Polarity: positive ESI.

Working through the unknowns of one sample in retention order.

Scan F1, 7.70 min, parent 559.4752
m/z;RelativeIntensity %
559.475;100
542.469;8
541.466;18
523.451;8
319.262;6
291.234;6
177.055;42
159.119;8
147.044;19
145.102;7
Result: Ion formula probably C36H63O4+.
Annotated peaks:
- m/z 559.475 C36H63O4+ (precursor)
- m/z 541.466 C36H61O3+
- m/z 523.451 C36H59O2+
- m/z 319.262 C21H35O2+
- m/z 291.234 C19H31O2+
- m/z 177.055 C10H9O3+
- m/z 147.044 C9H7O2+
- m/z 145.102 C11H13+

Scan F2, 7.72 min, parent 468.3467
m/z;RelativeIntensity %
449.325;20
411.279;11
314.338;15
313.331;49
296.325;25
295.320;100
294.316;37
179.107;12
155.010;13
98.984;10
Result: Ion formula C23H51NO6P+; adduct and structure open.

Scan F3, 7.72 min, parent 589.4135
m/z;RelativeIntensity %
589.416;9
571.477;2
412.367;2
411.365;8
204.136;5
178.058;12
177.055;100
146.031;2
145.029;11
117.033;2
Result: Likely formula C35H56O7 ([M+H]+, ion C35H57O7+).
Annotated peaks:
- m/z 589.416 C35H57O7+ (precursor)
- m/z 411.365 C29H47O+
- m/z 177.055 C10H9O3+
- m/z 145.029 C9H5O2+
Possible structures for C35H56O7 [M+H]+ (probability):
- 0.40 COc1cc(C=CC(=O)OCC2COC(=O)CCCCCCCCCCCCCCCCCCCCCO2)ccc1O
- 0.60 not listed

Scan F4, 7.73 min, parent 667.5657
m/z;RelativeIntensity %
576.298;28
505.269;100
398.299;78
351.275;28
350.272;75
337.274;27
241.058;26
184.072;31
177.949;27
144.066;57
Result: By mass alone: 144.066 C6H10NO3+. No confident formula. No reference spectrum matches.

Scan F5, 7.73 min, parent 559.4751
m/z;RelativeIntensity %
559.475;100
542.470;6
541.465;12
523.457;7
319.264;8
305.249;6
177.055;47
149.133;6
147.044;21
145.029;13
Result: Ion formula probably C36H63O4+.
Annotated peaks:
- m/z 559.475 C36H63O4+ (precursor)
- m/z 542.470 C36H62O3+•
- m/z 541.465 C36H61O3+
- m/z 319.264 C21H35O2+
- m/z 305.249 C20H33O2+
- m/z 177.055 C10H9O3+
- m/z 149.133 C11H17+
- m/z 147.044 C9H7O2+
- m/z 145.029 C9H5O2+

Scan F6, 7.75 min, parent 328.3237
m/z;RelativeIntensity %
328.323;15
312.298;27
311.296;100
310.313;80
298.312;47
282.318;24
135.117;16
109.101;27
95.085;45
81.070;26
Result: [M+H]+ of C20H41NO2; a weak lead is NAE 18:0, CCCCCCCCCCCCCCCCCC(=O)NCCO or something close to it.
Annotated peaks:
- m/z 328.323 C20H42NO2+ (precursor)
- m/z 311.296 C20H39O2+
- m/z 310.313 C20H40NO+
- m/z 298.312 C19H40NO+
- m/z 282.318 C19H40N+
- m/z 135.117 C10H15+
- m/z 109.101 C8H13+
- m/z 95.085 C7H11+
- m/z 81.070 C6H9+
Possible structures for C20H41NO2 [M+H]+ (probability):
- 0.17 NAE 18:0, CCCCCCCCCCCCCCCCCC(=O)NCCO
- 0.83 not listed

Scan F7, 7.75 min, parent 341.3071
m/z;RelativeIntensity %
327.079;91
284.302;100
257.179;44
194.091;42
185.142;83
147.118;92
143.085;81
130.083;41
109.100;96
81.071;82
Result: No confident formula. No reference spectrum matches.

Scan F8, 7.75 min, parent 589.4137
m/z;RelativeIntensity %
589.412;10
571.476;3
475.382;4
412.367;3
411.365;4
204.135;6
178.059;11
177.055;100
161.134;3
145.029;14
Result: Likely formula C35H56O7 ([M+H]+, ion C35H57O7+).
Annotated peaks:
- m/z 589.412 C35H57O7+ (precursor)
- m/z 475.382 C30H51O4+
- m/z 411.365 C29H47O+
- m/z 177.055 C10H9O3+
- m/z 145.029 C9H5O2+
Possible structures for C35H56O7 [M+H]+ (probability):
- 0.40 COc1cc(C=CC(=O)OCC2COC(=O)CCCCCCCCCCCCCCCCCCCCCO2)ccc1O
- 0.60 not listed

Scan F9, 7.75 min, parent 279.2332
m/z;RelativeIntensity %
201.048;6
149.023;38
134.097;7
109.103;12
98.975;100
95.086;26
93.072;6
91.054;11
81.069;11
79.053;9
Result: Ion formula probably C18H31O2+. This spectrum alone may not be enough to confirm it. Much of the strong signal is not assigned to this ion.

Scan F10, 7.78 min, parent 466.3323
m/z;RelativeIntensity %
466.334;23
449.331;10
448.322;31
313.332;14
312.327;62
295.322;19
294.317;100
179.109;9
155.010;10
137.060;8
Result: Likely formula C23H48NO6P ([M+H]+, ion C23H49NO6P+). Class: Glycerophospholipids.
Annotated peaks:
- m/z 466.334 C23H49NO6P+ (precursor)
- m/z 448.322 C23H47NO5P+
- m/z 312.327 C20H42NO+
- m/z 294.317 C20H40N+
- m/z 155.010 C3H8O5P+
- m/z 137.060 C8H9O2+

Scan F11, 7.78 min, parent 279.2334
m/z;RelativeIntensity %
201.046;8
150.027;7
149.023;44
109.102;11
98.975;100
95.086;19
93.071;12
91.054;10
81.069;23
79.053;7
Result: Ion formula C18H31O2+; adduct and structure open. Much of the strong signal is not assigned to this ion.

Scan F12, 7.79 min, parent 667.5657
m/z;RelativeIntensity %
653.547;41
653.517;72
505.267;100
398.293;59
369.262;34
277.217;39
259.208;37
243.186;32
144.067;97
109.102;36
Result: By mass alone: 109.102 C8H13+. No confident formula. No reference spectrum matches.

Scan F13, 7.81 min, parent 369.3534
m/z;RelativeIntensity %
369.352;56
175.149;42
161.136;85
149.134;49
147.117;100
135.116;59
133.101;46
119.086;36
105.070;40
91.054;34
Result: [M+H-2H2O]+ of C27H48O2; a weak lead is 5beta-cholestane-3alpha,7alpha-diol, CC(C)CCCC(C)C1CCC2C3C(O)CC4CC(O)CCC4(C)C3CCC12C or something close to it. Class: Steroids and steroid derivatives.
Annotated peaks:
- m/z 369.352 C27H45+ (precursor)
- m/z 175.149 C13H19+
- m/z 149.134 C11H17+
- m/z 147.117 C11H15+
- m/z 133.101 C10H13+
- m/z 119.086 C9H11+
- m/z 105.070 C8H9+
- m/z 91.054 C7H7+
Possible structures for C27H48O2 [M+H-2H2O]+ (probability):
- 0.13 5-beta-cholestan-3-beta,6-beta-diol, CC(C)CCCC(C)C1CCC2C3CC(O)C4CC(O)CCC4(C)C3CCC12C
- 0.06 CC(C)CCCC(C)C1CCC2C3CCC4CC(O)CC(O)C4(C)C3CCC12C
- 0.05 5beta-cholestane-3alpha,7alpha-diol, CC(C)CCCC(C)C1CCC2C3C(O)CC4CC(O)CCC4(C)C3CCC12C
- 0.05 5alpha-Hydroxycholesterol, CC(C)CCCC(C)C1CCC2C3CCC4(O)CC(O)CCC4(C)C3CCC12C
- 0.71 not listed

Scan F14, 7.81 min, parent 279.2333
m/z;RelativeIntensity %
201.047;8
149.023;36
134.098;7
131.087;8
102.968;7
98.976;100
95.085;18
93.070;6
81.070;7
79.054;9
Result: Ion formula probably C18H31O2+. This spectrum alone may not be enough to confirm it. Much of the strong signal is not assigned to this ion.

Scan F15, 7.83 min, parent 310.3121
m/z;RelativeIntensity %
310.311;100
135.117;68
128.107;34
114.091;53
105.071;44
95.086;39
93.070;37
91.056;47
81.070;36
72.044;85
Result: Ion formula C20H40NO+; adduct and structure open. This ion alone may not settle the call.
Annotated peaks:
- m/z 310.311 C20H40NO+ (precursor)
- m/z 135.117 C10H15+
- m/z 128.107 C7H14NO+
- m/z 114.091 C6H12NO+
- m/z 105.071 C8H9+
- m/z 95.086 C7H11+
- m/z 93.070 C7H9+
- m/z 81.070 C6H9+

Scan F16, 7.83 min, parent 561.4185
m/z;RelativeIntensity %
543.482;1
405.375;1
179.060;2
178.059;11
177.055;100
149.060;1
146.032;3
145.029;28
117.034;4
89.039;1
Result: Ion formula probably C34H57O6+. Class: Cinnamic acids and derivatives.
Annotated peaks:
- m/z 177.055 C10H9O3+
- m/z 145.029 C9H5O2+
- m/z 117.034 C8H5O+

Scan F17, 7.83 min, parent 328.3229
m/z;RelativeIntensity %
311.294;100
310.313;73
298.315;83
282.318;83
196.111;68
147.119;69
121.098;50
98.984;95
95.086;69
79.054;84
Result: Ion formula C20H42NO2+; adduct and structure open. Much of the strong signal is not assigned to this ion.

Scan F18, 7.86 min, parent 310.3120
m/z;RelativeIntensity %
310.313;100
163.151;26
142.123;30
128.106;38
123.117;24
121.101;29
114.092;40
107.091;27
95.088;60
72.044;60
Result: Ion formula C20H40NO+; adduct and structure open. This ion alone may not settle the call.

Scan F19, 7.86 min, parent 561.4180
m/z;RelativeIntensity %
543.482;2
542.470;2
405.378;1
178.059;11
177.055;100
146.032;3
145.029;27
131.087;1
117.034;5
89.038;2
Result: Ion formula probably C34H57O6+. Class: Cinnamic acids and derivatives. The spectrum may be mixed.
Annotated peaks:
- m/z 177.055 C10H9O3+
- m/z 145.029 C9H5O2+
- m/z 117.034 C8H5O+

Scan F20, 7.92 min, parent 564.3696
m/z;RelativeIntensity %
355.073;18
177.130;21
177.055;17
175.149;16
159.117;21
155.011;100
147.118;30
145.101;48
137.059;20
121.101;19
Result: By mass alone: 159.117 C12H15+, 147.118 C11H15+, 145.101 C11H13+. No confident formula. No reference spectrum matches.

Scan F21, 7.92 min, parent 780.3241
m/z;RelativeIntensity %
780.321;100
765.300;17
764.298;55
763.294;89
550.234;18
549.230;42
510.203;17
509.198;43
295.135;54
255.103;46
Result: Precursor loses NH3 to 763.294. No confident formula. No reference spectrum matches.

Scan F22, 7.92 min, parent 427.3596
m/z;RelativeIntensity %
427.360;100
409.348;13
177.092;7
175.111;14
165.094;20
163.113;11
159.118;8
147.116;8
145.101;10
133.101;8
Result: Ion formula C29H47O2+; adduct and structure open.
Annotated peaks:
- m/z 427.360 C29H47O2+ (precursor)
- m/z 409.348 C29H45O+
- m/z 177.092 C11H13O2+
- m/z 175.111 C12H15O+
- m/z 163.113 C11H15O+
- m/z 159.118 C12H15+
- m/z 145.101 C11H13+
- m/z 133.101 C10H13+

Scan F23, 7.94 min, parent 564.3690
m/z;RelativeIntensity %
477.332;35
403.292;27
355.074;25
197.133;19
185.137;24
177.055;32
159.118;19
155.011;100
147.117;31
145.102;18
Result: Tentatively the lipid LPS 22:0 (C28H56NO9P, [M+H-H2O]+). This ion alone may not settle the call.
Annotated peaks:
- m/z 197.133 C15H17+
- m/z 177.055 C10H9O3+
- m/z 159.118 C12H15+
- m/z 155.011 C3H8O5P+
- m/z 147.117 C11H15+
- m/z 145.102 C11H13+

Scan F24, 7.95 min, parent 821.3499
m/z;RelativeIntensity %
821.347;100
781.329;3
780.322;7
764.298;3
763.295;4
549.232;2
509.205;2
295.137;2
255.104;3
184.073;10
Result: No confident formula. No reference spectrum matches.

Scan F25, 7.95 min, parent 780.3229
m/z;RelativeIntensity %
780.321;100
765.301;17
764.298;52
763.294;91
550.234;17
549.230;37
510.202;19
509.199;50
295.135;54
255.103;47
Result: Precursor loses NH3 to 763.294. No confident formula. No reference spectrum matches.

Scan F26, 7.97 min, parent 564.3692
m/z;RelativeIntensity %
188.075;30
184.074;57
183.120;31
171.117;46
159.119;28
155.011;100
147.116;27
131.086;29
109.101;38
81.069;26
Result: Tentatively the lipid LPS 22:0 (C28H56NO9P, [M+H-H2O]+). This ion alone may not settle the call.
Annotated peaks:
- m/z 184.074 C5H15NO4P+
- m/z 171.117 C13H15+
- m/z 155.011 C3H8O5P+
- m/z 131.086 C10H11+
- m/z 109.101 C8H13+

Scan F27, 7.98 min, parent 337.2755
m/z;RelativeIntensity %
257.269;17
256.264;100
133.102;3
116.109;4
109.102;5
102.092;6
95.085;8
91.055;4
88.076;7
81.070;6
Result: Ion formula probably C21H37O3+. This spectrum alone may not be enough to confirm it. Much of the strong signal is not assigned to this ion.

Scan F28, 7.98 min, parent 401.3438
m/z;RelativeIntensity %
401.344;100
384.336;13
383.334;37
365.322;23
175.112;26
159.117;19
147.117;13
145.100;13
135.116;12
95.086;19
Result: Likely formula C27H44O2 ([M+H]+, ion C27H45O2+). Class: Steroids and steroid derivatives.
Annotated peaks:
- m/z 401.344 C27H45O2+ (precursor)
- m/z 383.334 C27H43O+
- m/z 365.322 C27H41+
- m/z 175.112 C12H15O+
- m/z 159.117 C12H15+
- m/z 147.117 C11H15+
- m/z 135.116 C10H15+
- m/z 95.086 C7H11+
Possible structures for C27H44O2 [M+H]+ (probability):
- 0.42 7-Oxocholesterol, CC(C)CCCC(C)C1CCC2C3C(=O)C=C4CC(O)CCC4(C)C3CCC12C
- 0.12 CC(C)CCCC(C)C1CC(=O)C2C3CC=C4CC(O)CCC4(C)C3CCC12C
- 0.04 cholesta-5,7-dien-3beta,25-diol, CC(CCCC(C)(C)O)C1CCC2C3=CC=C4CC(O)CCC4(C)C3CCC21C
- 0.42 not listed

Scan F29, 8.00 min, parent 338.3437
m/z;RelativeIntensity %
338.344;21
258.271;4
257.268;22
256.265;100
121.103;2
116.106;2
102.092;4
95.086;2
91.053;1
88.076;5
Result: [M+H]+ of C22H43NO; probably N-cyclohexylhexadecanamide, CCCCCCCCCCCCCCCC(=O)NC1CCCCC1 or a near isomer. Class: Fatty Acyls.
Annotated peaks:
- m/z 338.344 C22H44NO+ (precursor)
- m/z 256.265 C16H34NO+
- m/z 102.092 C5H12NO+
- m/z 88.076 C4H10NO+
Possible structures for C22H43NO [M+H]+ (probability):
- 0.74 N-cyclohexylhexadecanamide, CCCCCCCCCCCCCCCC(=O)NC1CCCCC1
- 0.26 not listed

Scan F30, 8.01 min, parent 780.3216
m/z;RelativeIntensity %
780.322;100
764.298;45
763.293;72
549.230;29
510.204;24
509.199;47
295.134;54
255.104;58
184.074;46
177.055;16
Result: Precursor loses NH3 to 763.293. No confident formula. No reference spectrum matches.

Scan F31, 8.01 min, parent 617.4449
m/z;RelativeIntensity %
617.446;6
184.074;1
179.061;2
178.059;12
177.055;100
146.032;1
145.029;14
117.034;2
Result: [M+H]+ of C37H60O7; a weak lead is COc1cc(C=CC(=O)OCC2COC(=O)CCCCCCCCCCCCCCCCCCCCCCCO2)ccc1O or something close to it.
Annotated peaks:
- m/z 617.446 C37H61O7+ (precursor)
- m/z 177.055 C10H9O3+
- m/z 145.029 C9H5O2+
Possible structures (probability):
- 0.32 COc1cc(C=CC(=O)OCC2COC(=O)CCCCCCCCCCCCCCCCCCCCCCCO2)ccc1O as [M+H]+
- 0.09 COc1cc(C=CC(=O)OCCCCCCCCCCCCCCCCCCCCCCCC(=O)OCC(O)CO)ccc1O as [M+H-H2O]+
- 0.59 not listed

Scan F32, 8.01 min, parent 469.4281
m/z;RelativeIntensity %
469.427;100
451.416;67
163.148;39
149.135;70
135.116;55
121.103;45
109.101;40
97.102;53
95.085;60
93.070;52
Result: Ion formula probably C29H57O4+.
Annotated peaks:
- m/z 469.427 C29H57O4+ (precursor)
- m/z 451.416 C29H55O3+
- m/z 163.148 C12H19+
- m/z 135.116 C10H15+
- m/z 121.103 C9H13+
- m/z 109.101 C8H13+
- m/z 97.102 C7H13+
- m/z 95.085 C7H11+
- m/z 93.070 C7H9+

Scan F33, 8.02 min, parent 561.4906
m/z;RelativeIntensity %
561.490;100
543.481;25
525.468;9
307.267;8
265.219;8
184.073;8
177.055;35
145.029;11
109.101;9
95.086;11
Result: Ion formula probably C36H65O4+.
Annotated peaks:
- m/z 561.490 C36H65O4+ (precursor)
- m/z 543.481 C36H63O3+
- m/z 525.468 C36H61O2+
- m/z 184.073 C9H12O4+•
- m/z 177.055 C10H9O3+
- m/z 145.029 C9H5O2+
- m/z 109.101 C8H13+
- m/z 95.086 C7H11+

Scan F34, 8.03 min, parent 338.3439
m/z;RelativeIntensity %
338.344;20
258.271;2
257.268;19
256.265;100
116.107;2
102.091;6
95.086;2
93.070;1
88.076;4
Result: [M+H]+ of C22H43NO; probably N-cyclohexylhexadecanamide, CCCCCCCCCCCCCCCC(=O)NC1CCCCC1 or a near isomer. Class: Fatty Acyls.
Annotated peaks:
- m/z 338.344 C22H44NO+ (precursor)
- m/z 256.265 C16H34NO+
- m/z 102.091 C5H12NO+
- m/z 88.076 C4H10NO+
Possible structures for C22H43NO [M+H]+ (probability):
- 0.75 N-cyclohexylhexadecanamide, CCCCCCCCCCCCCCCC(=O)NC1CCCCC1
- 0.25 not listed
